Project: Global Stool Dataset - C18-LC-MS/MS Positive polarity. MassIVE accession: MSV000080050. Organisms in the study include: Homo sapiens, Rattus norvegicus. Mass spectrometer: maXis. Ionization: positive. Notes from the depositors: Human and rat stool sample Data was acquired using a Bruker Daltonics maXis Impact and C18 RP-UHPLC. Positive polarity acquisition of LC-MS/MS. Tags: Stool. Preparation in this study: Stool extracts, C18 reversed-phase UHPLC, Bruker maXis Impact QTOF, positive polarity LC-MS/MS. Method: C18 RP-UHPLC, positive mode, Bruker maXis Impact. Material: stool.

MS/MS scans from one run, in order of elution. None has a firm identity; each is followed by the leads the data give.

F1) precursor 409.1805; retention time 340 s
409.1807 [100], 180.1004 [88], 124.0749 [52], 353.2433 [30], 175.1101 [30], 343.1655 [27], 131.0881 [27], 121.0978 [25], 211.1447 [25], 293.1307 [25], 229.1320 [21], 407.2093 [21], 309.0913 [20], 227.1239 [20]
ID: No confident match or formula.

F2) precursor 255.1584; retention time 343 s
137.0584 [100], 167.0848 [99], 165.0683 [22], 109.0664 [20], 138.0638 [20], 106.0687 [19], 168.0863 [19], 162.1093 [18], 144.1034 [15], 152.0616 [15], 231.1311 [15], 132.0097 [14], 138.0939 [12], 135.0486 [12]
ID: Unassigned.

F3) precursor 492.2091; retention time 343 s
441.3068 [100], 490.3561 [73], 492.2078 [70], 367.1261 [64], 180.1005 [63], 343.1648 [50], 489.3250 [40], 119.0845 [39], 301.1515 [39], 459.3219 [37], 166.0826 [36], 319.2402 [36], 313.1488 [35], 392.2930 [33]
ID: Low-mass fragments fit 119.0845 C9H11+.
